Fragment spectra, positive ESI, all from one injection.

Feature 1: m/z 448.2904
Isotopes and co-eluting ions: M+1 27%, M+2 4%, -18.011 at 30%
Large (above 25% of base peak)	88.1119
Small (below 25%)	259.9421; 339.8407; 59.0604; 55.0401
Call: Low-mass fragments fit 88.1119 C5H14N+, 59.0604 C2H7N2+. Elutes at 17.6 min. CE 30.

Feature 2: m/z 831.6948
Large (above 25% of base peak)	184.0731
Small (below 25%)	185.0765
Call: C47H96N2O7P+; most likely C47H95N2O7P as [M+H]+. No structure assigned. The spectrum may be mixed. Elutes at 17.6 min. CE 30.
Peak assignments: 184.0731 C5H15NO4P+

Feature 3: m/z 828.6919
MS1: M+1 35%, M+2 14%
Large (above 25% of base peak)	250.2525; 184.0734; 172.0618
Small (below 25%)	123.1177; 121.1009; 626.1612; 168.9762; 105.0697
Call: Low-mass fragments fit 172.0618 C8H6N5+, 121.1009 C9H13+, 105.0697 C8H9+. Elutes at 17.6 min. CE 30.

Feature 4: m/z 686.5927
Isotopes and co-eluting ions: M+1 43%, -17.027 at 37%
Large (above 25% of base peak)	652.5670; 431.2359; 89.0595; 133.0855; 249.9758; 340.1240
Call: Composition C40H80NO7+; not identified further. This scan alone may not settle the call. Elutes at 17.6 min. CE 30.

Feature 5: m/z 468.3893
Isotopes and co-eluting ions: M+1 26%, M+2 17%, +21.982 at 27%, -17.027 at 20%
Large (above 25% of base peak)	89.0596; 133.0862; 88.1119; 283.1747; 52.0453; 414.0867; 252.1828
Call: Tentative composition C24H54NO7+. Elutes at 17.6 min. CE 30.
Peak assignments: 283.1747 C12H27O7+

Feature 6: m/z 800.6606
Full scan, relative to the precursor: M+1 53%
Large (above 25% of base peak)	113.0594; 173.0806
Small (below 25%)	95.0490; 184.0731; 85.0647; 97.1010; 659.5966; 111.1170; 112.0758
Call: Low-mass fragments fit 173.0806 C8H13O4+, 113.0594 C6H9O2+, 112.0758 C6H10NO+, 111.1170 C8H15+, 97.1010 C7H13+, 95.0490 C6H7O+, 85.0647 C5H9O+. Elutes at 17.6 min. CE 30.

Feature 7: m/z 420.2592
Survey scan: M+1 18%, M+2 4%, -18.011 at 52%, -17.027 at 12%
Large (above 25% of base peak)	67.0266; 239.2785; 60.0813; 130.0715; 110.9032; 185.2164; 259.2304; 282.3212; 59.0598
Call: Tentative composition C20H38NO8+. This scan alone may not settle the call. Much of the strong signal is not assigned to this ion. Elutes at 17.6 min. CE 30.

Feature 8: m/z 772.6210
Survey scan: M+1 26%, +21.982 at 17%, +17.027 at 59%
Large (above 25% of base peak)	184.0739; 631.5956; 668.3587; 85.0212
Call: Tentative composition C44H87NO7P+. Elutes at 17.6 min. CE 30.

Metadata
MS platform: Thermo Orbitrap ID-X Tribrid
Study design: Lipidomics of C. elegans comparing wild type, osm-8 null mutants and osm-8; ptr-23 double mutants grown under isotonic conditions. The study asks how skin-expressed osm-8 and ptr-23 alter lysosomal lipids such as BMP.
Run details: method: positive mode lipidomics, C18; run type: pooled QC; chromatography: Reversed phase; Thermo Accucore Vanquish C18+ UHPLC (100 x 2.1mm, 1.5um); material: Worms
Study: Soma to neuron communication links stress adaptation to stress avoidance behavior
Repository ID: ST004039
